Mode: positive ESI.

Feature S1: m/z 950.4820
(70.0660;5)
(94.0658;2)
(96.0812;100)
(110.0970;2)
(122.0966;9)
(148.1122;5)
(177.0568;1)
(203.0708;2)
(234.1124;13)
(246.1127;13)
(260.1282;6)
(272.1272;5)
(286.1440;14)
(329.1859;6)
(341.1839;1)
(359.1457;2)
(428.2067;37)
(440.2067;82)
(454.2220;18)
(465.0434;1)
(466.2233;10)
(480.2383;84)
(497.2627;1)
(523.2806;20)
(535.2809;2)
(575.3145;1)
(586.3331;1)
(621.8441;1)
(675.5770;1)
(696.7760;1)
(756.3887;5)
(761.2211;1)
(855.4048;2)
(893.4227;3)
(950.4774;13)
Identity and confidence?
Fragments with one fitting formula: 148.1122 C10H14N+, 122.0966 C8H12N+, 96.0812 C6H10N+. No confident formula. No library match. tR 301 s.

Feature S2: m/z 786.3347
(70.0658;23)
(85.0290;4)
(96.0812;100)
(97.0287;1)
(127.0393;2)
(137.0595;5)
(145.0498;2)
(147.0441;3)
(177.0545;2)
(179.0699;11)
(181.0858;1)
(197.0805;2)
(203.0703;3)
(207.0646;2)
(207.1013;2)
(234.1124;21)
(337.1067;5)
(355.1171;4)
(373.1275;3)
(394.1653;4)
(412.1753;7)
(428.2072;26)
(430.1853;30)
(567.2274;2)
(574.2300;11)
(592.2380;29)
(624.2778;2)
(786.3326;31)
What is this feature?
Fragments with one fitting formula: 96.0812 C6H10N+, 70.0658 C4H8N+. No confident formula. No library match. tR 302 s.

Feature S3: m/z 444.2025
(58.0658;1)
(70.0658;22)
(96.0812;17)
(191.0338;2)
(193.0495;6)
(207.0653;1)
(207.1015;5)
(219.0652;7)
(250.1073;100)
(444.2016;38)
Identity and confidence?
Formula candidates: C24H30NO7+ (80% of fragment height). If C24H30NO7+: fragments: 250.1073 C13H16NO4+, 219.0652 C12H11O4+, 207.1015 C12H15O3+, 193.0495 C10H9O4+, 96.0812 C6H10N+, 70.0658 C4H8N+. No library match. tR 302 s.

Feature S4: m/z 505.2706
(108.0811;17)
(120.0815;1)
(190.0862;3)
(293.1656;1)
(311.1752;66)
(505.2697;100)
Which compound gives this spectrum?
Fragments with one fitting formula: 108.0811 C7H10N+. Formula candidates: C30H37N2O5+ (100% of fragment height). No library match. tR 302 s.

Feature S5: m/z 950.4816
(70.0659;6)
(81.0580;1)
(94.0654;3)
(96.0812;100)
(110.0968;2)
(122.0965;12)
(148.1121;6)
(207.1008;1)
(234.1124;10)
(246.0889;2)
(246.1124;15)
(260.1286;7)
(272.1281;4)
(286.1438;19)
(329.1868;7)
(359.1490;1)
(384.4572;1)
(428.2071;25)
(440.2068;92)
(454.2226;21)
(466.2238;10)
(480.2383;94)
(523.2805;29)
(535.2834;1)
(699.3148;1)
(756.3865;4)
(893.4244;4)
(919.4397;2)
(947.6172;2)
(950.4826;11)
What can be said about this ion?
Fragments with one fitting formula: 148.1121 C10H14N+, 122.0965 C8H12N+, 96.0812 C6H10N+. No confident formula. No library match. tR 302 s.

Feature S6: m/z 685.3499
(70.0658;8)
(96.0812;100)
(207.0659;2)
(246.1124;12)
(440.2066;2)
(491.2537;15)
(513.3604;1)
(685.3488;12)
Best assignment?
Fragments with one fitting formula: 96.0812 C6H10N+, 70.0658 C4H8N+. No confident formula. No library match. tR 303 s.

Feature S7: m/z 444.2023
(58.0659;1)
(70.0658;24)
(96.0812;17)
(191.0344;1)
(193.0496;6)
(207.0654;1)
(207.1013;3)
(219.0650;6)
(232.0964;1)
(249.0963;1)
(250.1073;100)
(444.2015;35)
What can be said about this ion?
Formula candidates: C24H30NO7+ (93% of fragment height). If C24H30NO7+: fragments: 250.1073 C13H16NO4+, 219.0650 C12H11O4+, 193.0496 C10H9O4+, 96.0812 C6H10N+, 70.0658 C4H8N+. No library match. tR 303 s.

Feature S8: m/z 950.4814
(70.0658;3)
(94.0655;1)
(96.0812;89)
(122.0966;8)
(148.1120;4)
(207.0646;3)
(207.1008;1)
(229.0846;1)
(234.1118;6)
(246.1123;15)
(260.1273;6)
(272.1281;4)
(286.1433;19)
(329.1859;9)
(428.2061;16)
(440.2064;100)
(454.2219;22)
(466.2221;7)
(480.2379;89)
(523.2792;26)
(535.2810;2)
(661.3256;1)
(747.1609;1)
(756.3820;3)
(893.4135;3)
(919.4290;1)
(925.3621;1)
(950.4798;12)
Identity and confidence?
Fragments with one fitting formula: 122.0966 C8H12N+, 96.0812 C6H10N+. No confident formula. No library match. tR 304 s.

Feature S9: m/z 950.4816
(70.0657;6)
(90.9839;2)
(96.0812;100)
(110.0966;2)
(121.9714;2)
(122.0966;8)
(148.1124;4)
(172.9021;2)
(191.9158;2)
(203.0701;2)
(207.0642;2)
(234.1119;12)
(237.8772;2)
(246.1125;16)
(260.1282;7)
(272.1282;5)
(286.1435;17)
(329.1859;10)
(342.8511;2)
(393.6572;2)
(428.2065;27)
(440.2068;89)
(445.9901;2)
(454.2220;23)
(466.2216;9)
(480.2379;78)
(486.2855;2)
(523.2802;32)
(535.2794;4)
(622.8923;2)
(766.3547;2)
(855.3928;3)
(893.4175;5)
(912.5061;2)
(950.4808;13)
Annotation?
Fragments with one fitting formula: 122.0966 C8H12N+, 96.0812 C6H10N+, 70.0657 C4H8N+. No confident formula. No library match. tR 305 s.

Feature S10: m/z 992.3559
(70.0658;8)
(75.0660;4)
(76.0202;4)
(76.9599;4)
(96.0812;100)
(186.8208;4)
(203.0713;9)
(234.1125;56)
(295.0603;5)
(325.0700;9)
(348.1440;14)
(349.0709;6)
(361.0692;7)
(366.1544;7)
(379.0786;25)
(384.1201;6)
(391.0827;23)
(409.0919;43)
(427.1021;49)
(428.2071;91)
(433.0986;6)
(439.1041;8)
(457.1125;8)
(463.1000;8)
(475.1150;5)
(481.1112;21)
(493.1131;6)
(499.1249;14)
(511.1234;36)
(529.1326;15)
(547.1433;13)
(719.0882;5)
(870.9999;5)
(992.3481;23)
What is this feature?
Fragments with one fitting formula: 96.0812 C6H10N+, 70.0658 C4H8N+. No confident formula. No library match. tR 306 s.

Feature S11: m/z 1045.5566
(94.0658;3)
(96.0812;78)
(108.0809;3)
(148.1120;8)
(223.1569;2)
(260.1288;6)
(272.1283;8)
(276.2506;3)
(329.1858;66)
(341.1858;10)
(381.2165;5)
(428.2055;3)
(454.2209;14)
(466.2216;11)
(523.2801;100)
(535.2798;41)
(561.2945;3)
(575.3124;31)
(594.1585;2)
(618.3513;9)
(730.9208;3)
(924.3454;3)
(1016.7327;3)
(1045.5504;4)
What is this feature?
Best ion formula, uncertain: C52H85O21+. This scan alone may not settle the call. Much of the strong signal is not assigned to this ion. tR 307 s.

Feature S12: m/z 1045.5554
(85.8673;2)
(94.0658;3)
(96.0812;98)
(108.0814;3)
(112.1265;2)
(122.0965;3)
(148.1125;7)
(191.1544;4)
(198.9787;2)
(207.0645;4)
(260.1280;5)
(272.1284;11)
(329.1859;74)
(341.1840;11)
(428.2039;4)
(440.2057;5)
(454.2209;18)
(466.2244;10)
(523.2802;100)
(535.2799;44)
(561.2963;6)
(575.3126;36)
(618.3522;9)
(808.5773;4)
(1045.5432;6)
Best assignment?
Best ion formula, uncertain: C52H85O21+. This scan alone may not settle the call. Much of the strong signal is not assigned to this ion. tR 308 s.

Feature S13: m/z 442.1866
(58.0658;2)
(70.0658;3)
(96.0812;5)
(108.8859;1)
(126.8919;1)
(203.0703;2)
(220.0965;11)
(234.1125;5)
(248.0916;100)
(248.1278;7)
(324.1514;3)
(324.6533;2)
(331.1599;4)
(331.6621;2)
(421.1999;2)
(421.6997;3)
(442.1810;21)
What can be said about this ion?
Formula candidates: C24H28NO7+ (60% of fragment height). If C24H28NO7+: main product ions: 248.1278 C14H18NO3+, 248.0916 C13H14NO4+, 234.1125 C13H16NO3+, 220.0965 C12H14NO3+, 96.0812 C6H10N+. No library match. tR 308 s.

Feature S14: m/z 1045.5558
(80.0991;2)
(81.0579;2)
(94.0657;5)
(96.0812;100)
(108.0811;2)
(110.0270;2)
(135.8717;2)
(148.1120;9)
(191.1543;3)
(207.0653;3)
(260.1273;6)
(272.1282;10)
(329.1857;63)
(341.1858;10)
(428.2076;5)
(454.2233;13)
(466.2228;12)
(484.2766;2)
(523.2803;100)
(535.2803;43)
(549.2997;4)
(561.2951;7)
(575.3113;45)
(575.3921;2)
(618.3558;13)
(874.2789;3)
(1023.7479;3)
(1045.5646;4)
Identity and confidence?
Best ion formula, uncertain: C52H85O21+. This scan alone may not settle the call. Much of the strong signal is not assigned to this ion. tR 309 s.

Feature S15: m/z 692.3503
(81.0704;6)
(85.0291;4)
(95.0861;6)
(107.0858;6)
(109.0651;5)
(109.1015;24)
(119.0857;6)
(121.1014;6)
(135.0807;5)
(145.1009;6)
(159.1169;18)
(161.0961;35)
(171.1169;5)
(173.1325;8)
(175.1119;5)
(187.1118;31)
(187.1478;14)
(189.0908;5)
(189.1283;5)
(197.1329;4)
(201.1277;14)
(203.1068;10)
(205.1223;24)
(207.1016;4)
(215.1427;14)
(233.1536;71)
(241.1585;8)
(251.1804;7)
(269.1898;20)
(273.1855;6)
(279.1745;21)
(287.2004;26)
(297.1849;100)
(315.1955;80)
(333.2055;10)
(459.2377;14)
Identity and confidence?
Best ion formula, uncertain: C32H54NO15+. Confidence 0.69. tR 310 s.
Assigned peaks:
  81.0704 = C6H9+
  85.0291 = C4H5O2+
  95.0861 = C7H11+
  107.0858 = C8H11+
  109.0651 = C7H9O+
  109.1015 = C8H13+
  119.0857 = C9H11+
  121.1014 = C9H13+
  135.0807 = C9H11O+
  145.1009 = C11H13+
  159.1169 = C12H15+
  161.0961 = C11H13O+
  171.1169 = C13H15+
  173.1325 = C13H17+
  175.1119 = C12H15O+
  187.1118 = C13H15O+
  187.1478 = C14H19+
  189.0908 = C12H13O2+
  189.1283 = C13H17O+
  197.1329 = C15H17+
  201.1277 = C14H17O+
  203.1068 = C13H15O2+
  205.1223 = C13H17O2+
  207.1016 = C12H15O3+
  215.1427 = C15H19O+
  233.1536 = C15H21O2+
  241.1585 = C17H21O+
  251.1804 = C19H23+
  269.1898 = C19H25O+
  273.1855 = C18H25O2+
  279.1745 = C20H23O+
  287.2004 = C19H27O2+
  297.1849 = C20H25O2+
  315.1955 = C20H27O3+
  333.2055 = C20H29O4+

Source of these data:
Source: Areca catechu
Mass spectrometer: Orbitrap Fusion
Run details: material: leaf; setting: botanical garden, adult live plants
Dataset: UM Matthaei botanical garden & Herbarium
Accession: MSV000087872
